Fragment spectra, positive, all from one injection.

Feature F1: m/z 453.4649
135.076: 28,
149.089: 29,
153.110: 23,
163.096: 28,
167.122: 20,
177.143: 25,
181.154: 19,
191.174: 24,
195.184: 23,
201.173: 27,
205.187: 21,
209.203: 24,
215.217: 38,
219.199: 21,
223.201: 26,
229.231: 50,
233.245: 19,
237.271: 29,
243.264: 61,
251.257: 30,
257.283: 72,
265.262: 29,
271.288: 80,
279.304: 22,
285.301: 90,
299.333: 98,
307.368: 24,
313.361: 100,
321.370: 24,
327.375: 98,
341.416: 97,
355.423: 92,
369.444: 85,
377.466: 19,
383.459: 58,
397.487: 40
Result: Ion formula probably C30H61O2+. Much of the strong signal is not assigned to this ion. Observed at 65.9 min.

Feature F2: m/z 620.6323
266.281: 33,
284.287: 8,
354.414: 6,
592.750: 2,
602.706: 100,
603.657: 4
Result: Composition C41H82NO2+; not identified further. This scan alone may not settle the call. Much of the strong signal is not assigned to this ion. Observed at 65.2 min.

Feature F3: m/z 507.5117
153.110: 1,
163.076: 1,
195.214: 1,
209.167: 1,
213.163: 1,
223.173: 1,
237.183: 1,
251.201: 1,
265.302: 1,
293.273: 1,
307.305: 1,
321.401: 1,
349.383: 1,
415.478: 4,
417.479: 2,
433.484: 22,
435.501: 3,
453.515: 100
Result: Ion formula probably C34H67O2+. This scan alone may not settle the call. Much of the strong signal is not assigned to this ion. Observed at 65.8 min.

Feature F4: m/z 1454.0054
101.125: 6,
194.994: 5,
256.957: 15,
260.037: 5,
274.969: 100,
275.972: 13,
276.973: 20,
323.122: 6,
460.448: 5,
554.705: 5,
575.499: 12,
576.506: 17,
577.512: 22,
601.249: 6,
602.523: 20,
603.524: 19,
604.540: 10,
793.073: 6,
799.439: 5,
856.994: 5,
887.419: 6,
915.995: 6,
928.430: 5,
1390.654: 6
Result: Ion formula probably C81H147O17P2+. Another ion of the same compound would help confirm this. Observed at 65.9 min.

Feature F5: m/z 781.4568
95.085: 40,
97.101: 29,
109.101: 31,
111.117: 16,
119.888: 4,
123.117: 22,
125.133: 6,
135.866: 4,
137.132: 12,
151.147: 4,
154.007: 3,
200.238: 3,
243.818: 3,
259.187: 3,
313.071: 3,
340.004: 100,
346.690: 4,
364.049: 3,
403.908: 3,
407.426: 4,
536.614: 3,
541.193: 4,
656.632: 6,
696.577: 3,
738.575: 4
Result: Small ions: 109.101 C8H13+, 97.101 C7H13+, 95.085 C7H11+. Observed at 65.9 min.

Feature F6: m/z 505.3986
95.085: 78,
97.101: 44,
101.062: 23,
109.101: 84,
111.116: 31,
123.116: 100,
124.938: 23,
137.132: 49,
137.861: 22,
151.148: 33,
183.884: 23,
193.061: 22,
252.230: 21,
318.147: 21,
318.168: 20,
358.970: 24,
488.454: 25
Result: Ion formula probably C30H53N2O4+. This scan alone may not settle the call. Observed at 64.8 min.

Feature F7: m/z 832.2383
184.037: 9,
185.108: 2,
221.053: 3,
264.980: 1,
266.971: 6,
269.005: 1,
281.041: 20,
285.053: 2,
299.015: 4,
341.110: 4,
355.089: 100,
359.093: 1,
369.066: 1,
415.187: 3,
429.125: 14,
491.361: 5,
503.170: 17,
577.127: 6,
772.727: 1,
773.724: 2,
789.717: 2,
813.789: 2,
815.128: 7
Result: Reads as siloxane background ion. This scan alone may not settle the call. Observed at 65.3 min.

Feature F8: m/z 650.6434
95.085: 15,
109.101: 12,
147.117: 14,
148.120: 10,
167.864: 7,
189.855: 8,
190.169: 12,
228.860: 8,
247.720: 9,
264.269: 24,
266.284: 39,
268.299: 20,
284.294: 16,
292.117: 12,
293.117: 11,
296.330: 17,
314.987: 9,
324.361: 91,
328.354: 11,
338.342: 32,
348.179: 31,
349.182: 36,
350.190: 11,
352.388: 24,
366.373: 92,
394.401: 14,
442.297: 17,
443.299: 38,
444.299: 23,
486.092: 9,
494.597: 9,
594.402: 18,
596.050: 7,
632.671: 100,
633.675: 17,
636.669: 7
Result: Composition C42H84NO3+; not identified further. Likely class: Sphingolipids. Observed at 65.7 min.

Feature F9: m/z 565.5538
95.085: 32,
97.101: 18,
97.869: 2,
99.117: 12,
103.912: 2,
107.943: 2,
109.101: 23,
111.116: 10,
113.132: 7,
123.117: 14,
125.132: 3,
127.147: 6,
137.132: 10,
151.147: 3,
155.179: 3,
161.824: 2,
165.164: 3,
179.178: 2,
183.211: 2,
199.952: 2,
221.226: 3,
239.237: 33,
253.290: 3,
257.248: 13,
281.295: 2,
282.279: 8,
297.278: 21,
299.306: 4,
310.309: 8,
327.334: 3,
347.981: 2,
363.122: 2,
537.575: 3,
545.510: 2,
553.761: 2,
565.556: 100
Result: Ion formula probably C37H73O3+. Another ion of the same compound would help confirm this. Observed at 65.3 min.

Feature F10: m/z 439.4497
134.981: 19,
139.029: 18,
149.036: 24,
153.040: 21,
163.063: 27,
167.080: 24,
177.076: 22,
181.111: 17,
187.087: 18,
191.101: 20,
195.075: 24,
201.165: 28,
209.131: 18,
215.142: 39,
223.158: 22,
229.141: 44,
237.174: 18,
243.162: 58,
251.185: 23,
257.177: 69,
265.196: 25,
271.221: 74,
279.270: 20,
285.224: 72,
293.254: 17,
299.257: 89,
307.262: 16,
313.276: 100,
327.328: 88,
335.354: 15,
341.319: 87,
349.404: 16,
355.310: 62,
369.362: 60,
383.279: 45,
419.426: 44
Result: Composition C29H59O2+; not identified further. This scan alone may not settle the call. Much of the strong signal is not assigned to this ion. Observed at 65.0 min.

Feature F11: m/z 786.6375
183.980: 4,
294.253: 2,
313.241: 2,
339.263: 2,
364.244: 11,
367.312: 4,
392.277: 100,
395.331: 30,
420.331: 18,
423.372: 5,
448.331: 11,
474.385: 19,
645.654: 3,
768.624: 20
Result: Composition C45H89NO7P+; not identified further. This scan alone may not settle the call. Observed at 65.3 min.

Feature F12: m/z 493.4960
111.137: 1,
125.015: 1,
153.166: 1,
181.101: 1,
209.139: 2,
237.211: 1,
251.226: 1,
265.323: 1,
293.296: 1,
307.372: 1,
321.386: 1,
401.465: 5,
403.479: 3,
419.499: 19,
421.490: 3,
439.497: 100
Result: Ion formula probably C33H65O2+. This scan alone may not settle the call. Much of the strong signal is not assigned to this ion. Observed at 65.0 min.

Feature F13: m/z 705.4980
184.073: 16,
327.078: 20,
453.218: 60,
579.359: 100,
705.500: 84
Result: Ion formula probably C45H70O4P+. This scan alone may not settle the call. Observed at 65.0 min.
Possible structures for C45H69O4P [M+H]+ (probability): 5% tris(4-nonylphenyl) phosphate, CCCCCCCCCc1ccc(OP(=O)(Oc2ccc(CCCCCCCCC)cc2)Oc2ccc(CCCCCCCCC)cc2)cc1; 5% tris(2-nonylphenyl) phosphate, CCCCCCCCCc1ccccc1OP(=O)(Oc1ccccc1CCCCCCCCC)Oc1ccccc1CCCCCCCCC; 90% not listed

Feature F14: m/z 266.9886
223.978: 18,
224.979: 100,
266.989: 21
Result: Reads as inorganic or metal-containing ion. Observed at 64.8 min.

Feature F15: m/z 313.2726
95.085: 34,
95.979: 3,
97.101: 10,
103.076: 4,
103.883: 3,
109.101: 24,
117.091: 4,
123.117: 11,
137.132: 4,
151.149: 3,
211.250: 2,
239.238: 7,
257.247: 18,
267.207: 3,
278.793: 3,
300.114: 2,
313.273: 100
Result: Fragment formulas: 257.247 C16H33O2+, 109.101 C8H13+, 95.085 C7H11+. Probably MG 16:0, C19H38O4, as [M+H-H2O]+. Observed at 65.5 min.

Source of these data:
Organism or sample type: Homo sapiens
Acquired on: LTQ Orbitrap Velos
Time: 7 hours
Material: Calu-3 2B4 cells
Method: lipidomics, positive mode
Treatment: MERS-CoV delta16 mutant infection
Project: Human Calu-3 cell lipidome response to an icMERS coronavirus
